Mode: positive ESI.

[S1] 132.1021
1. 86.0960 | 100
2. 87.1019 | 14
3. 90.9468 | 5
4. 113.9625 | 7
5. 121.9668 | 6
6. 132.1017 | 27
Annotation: [M+H]+ of C6H13NO2; a weak lead is Leucine, CC(C)CC(N)C(=O)O or something close to it. Class: Carboxylic acids and derivatives. (p = 0.61). RT = 11.8 min.
Fragment ions: m/z 132.1017 C6H14NO2+ (precursor); m/z 86.0960 C5H12N+ (loss of CH2O2)
Ranked candidates for C6H13NO2 [M+H]+: Leucine, CC(C)CC(N)C(=O)O (0.61); Isoleucine, CCC(C)C(N)C(=O)O (0.07); something else (0.32)

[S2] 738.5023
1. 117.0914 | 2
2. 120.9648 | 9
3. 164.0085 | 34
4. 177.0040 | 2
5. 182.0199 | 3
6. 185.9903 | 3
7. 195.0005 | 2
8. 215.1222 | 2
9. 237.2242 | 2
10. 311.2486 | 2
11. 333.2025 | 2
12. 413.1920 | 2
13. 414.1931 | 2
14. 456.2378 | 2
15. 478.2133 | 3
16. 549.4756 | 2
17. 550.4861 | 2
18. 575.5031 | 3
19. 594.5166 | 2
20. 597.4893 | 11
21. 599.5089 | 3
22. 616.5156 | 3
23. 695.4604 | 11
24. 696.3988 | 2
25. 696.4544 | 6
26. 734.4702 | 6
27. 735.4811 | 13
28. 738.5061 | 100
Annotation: Tentative composition C39H74NNaO8P+. Class: Glycerophospholipids. This scan alone may not settle the call. (p = 0.89). RT = 11.8 min.
Fragment ions: m/z 738.5061 C39H74NNaO8P+ (precursor); m/z 696.4544 C36H68NNaO8P+ (loss of C3H6); m/z 695.4604 C37H69NaO8P+ (loss of C2H5N); m/z 333.2025 C18H30NaO4+; m/z 182.0199 C2H10NNaO5P+; m/z 164.0085 C2H8NNaO4P+; m/z 117.0914 C6H13O2+

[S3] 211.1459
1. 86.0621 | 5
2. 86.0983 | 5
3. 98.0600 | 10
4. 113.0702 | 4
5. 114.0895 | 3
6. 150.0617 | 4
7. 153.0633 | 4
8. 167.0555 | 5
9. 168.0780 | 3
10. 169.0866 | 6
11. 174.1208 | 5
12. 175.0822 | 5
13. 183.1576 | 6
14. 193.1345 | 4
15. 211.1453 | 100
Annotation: Tentative composition C11H19N2O2+. This scan alone may not settle the call. RT = 11.9 min

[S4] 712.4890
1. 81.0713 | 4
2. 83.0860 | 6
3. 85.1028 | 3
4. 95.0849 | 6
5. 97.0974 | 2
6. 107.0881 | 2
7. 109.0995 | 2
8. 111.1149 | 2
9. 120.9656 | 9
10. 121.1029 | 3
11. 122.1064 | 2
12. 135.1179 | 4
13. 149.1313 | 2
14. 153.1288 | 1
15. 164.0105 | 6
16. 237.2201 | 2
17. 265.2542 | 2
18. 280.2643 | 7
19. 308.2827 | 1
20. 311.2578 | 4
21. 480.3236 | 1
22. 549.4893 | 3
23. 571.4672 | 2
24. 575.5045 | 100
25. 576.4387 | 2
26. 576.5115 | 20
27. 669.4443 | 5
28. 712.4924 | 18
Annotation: Small ions: 95.0849 C7H11+, 83.0860 C6H11+. RT = 12.1 min

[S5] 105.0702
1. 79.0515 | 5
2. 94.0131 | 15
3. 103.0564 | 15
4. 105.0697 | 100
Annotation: Ion formula C8H9+; adduct and structure open. RT = 12.1 min

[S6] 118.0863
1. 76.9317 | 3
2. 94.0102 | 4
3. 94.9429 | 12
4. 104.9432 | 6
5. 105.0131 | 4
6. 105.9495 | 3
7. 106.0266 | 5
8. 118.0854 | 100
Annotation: Tentative composition C5H12NO2+. RT = 12.3 min

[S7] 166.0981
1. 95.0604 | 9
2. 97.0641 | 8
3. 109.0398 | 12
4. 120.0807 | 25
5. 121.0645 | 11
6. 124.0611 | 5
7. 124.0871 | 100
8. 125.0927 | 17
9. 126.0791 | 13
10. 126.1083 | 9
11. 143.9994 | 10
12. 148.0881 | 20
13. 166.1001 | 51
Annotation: Tentative formulas, best first: C8H12N3O+ 0.86. The first would be C8H11N3O as [M+H]+. If C8H12N3O+: assigned ions: 124.0871 C6H10N3+, 109.0398 C5H5N2O+, 97.0641 C6H9O+, 95.0604 C5H7N2+. Neutral losses: H2O to 148.0881, C2H2O to 124.0871. RT = 12.3 min

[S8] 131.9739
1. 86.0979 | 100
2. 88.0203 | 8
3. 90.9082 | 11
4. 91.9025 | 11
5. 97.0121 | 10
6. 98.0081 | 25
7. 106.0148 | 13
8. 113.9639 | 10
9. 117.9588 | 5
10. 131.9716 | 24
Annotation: Likely iron adduct ion: FeC2H6NO2+. This scan alone may not settle the call. (p = 0.90). RT = 12.3 min

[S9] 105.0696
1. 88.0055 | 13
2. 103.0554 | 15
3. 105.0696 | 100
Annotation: Ion formula C8H9+; adduct and structure open. This scan alone may not settle the call. RT = 12.3 min

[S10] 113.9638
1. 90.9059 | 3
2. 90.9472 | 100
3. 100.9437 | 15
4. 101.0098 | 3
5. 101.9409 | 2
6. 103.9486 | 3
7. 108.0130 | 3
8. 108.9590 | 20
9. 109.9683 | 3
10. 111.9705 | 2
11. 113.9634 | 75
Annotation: Reads as inorganic or metal-containing ion. (p = 0.80). RT = 12.4 min

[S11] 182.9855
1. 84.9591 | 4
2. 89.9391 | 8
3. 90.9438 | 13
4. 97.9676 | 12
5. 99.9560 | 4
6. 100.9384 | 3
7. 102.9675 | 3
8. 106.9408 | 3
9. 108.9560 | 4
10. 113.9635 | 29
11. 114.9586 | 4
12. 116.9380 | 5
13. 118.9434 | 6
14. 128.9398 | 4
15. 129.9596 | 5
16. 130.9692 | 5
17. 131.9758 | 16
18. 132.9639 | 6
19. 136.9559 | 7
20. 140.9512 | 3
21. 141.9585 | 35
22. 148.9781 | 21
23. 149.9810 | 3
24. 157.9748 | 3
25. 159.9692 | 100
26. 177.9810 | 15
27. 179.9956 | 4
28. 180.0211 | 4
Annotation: Reads as inorganic or metal-containing ion. (p = 0.80). RT = 12.5 min

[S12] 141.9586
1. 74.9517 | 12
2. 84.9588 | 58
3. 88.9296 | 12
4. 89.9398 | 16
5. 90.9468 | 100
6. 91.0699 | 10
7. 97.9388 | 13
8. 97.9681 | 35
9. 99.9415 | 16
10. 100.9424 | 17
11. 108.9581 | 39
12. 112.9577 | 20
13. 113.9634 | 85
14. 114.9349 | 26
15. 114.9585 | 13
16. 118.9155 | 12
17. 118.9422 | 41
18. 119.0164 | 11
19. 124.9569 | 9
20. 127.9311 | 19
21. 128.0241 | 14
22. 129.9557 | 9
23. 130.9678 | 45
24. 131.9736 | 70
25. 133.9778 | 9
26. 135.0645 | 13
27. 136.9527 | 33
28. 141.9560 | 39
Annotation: Reads as inorganic or metal-containing ion. This scan alone may not settle the call. (p = 0.78). RT = 12.5 min

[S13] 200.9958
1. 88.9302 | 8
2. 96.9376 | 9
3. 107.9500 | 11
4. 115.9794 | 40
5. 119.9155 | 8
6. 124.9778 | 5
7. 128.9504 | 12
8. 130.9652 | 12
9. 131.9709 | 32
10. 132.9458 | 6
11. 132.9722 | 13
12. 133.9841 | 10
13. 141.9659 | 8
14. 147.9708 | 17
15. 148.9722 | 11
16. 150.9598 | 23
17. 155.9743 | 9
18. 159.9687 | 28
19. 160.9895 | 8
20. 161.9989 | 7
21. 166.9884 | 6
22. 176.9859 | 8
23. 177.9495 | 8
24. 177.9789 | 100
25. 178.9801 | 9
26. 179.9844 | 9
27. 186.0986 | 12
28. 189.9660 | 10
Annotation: Reads as inorganic or metal-containing ion. This scan alone may not settle the call. (p = 0.78). RT = 12.5 min

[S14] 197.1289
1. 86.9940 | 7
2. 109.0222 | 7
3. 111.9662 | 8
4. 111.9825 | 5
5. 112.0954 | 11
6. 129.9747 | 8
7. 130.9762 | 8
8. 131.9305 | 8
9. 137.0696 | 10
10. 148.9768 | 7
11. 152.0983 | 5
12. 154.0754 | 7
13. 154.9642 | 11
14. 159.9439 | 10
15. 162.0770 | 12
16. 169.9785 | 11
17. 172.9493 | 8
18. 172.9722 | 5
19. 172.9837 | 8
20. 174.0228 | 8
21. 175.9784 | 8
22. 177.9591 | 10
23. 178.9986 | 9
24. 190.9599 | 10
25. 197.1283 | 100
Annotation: Tentative composition C10H17N2O2+. This scan alone may not settle the call. RT = 12.5 min

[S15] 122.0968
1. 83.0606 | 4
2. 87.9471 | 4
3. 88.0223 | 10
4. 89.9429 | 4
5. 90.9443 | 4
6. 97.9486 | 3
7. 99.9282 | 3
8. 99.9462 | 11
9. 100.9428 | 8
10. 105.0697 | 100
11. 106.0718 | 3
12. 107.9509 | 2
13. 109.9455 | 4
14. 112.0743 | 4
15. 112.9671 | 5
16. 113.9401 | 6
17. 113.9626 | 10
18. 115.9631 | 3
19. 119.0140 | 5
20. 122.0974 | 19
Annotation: Ion formula C8H12N+; adduct and structure open. Class: Benzene and substituted derivatives. This scan alone may not settle the call. (p = 0.96). RT = 12.5 min.
Fragment ions: m/z 122.0974 C8H12N+ (precursor); m/z 105.0697 C8H9+ (loss of NH3)

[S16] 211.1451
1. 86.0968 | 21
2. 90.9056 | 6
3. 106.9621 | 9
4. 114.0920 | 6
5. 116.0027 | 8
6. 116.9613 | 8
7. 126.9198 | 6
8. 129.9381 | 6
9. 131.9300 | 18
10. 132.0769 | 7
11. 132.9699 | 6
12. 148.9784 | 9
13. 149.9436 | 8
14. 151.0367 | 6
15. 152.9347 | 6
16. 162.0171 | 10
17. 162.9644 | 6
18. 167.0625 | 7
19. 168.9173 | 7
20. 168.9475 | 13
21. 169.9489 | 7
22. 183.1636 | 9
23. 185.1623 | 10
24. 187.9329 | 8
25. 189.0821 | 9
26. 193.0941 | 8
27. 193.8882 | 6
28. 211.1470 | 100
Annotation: Small ions: 114.0920 C6H12NO+, 86.0968 C5H12N+. Commonly read as 86.0968 (leucine or isoleucine immonium), though other structures fit. RT = 12.5 min

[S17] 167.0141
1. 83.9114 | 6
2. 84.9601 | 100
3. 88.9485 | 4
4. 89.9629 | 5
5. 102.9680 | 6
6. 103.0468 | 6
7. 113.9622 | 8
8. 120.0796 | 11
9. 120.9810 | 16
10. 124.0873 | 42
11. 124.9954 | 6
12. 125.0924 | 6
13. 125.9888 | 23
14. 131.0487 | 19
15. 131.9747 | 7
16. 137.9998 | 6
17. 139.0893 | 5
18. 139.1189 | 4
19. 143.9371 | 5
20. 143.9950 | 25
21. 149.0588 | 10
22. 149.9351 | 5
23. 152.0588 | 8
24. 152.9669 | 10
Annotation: Likely calcium adduct ion: CaC5H7N2O2+. (p = 0.89). RT = 12.7 min

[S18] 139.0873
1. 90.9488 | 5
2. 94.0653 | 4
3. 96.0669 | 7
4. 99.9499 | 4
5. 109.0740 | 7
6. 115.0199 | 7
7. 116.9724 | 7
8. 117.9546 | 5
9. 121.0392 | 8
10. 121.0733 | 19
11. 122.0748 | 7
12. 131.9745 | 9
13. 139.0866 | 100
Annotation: Tentative composition C7H11N2O+. RT = 12.7 min

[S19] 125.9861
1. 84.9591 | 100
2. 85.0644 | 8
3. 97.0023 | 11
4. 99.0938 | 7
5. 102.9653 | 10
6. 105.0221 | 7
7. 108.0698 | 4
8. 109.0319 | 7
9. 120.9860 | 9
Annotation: Likely calcium adduct ion: CaC3H4NO2+. (p = 0.65). RT = 12.9 min

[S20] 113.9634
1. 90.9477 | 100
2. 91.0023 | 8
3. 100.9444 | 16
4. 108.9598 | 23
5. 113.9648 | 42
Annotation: Reads as inorganic or metal-containing ion. (p = 0.80). RT = 13.0 min

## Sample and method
Sample origin: Escherichia coli
Instrument: maXis 4G
Preparation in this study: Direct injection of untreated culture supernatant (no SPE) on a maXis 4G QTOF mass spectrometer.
Extract: untreated, no SPE
Method: direct injection, maXis 4G
Material: culture supernatant
Setting: American Gut bloom isolates
Project: AMG Bloom Attack untreated supernatant
Keywords: bloom, bacteria, cultures
